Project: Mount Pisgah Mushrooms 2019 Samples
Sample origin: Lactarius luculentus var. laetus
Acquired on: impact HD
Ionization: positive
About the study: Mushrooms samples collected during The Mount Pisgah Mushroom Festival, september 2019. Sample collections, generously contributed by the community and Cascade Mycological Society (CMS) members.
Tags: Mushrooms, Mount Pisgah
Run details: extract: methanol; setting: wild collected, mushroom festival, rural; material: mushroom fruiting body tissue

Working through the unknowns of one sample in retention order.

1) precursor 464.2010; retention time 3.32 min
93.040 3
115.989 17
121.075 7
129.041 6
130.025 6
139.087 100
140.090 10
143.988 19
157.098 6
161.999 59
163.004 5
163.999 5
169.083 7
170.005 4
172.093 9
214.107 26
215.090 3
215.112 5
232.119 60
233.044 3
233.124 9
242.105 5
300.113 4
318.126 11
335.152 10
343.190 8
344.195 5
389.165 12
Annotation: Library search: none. Formula: undetermined. Small ions: 139.087 C7H11N2O+, 121.075 C7H9N2+.

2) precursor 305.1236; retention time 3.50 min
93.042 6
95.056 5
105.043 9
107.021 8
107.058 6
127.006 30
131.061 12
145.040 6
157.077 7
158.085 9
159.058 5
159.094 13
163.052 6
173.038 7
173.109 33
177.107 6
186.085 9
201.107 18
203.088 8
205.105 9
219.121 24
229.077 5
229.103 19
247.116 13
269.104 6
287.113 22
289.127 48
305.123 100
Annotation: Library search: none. Formula: undetermined. Precursor loses H2O to 287.113.

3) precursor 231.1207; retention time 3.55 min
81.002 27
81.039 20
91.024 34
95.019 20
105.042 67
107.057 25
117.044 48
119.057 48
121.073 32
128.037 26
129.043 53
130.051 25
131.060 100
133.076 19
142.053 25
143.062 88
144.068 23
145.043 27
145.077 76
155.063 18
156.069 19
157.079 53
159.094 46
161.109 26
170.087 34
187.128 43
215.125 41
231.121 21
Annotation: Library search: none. Formula: undetermined. Small ions: 133.076 C8H9N2+.

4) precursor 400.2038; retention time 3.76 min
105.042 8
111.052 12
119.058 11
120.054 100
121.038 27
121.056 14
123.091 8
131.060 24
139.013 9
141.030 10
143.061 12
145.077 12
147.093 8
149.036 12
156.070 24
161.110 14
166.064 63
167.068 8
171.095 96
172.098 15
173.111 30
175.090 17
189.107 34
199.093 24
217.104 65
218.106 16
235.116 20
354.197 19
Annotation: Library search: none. Formula: undetermined. Precursor loses CH2O2 to 354.197. Small ions: 143.061 C9H7N2+, 139.013 C5H3N2O3+, 131.060 C8H7N2+.

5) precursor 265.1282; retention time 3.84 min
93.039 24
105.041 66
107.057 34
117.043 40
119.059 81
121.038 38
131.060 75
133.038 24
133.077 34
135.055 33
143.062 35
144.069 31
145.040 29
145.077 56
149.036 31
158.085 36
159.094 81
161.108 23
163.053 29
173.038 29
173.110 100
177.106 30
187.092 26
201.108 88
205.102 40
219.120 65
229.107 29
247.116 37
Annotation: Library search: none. Formula: undetermined. Precursor loses H2O to 247.116, 2 H2O to 229.107. Small ions: 161.108 C10H13N2+, 131.060 C8H7N2+.

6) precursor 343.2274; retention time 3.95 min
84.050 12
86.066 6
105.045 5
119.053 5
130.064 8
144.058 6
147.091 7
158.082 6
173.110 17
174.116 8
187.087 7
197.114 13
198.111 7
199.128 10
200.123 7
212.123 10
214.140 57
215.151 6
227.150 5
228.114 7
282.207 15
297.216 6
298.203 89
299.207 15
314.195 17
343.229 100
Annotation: Ion formula probably C22H31O3+. A better scan would help confirm this. Much of the strong signal is not assigned to this ion.

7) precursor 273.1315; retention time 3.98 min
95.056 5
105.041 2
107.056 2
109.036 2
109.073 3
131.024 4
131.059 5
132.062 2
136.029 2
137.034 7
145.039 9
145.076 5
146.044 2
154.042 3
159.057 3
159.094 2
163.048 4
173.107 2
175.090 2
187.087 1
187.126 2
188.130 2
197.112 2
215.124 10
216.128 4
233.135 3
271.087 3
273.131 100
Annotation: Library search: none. Formula: undetermined. Small ions: 173.107 C11H13N2+, 145.076 C9H9N2+.

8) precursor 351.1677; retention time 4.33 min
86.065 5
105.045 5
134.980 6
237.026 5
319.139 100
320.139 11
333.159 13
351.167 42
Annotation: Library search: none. Formula candidates: C16H23N4O5+ (score 0.10, explains 56%). Small ions: 105.045 C6H5N2+.
